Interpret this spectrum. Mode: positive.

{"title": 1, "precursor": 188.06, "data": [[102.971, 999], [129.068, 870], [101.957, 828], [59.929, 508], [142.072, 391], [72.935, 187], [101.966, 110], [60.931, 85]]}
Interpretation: Reads as inorganic or metal-containing ion. This scan alone may not settle the call. It comes off at 1029 s.

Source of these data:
Organism or sample type: Mus musculus
Acquired on: ABI Sciex 5600 TripleTOF
Genotype: wild type
Treatment: none (chow diet)
Material: serum
Sample: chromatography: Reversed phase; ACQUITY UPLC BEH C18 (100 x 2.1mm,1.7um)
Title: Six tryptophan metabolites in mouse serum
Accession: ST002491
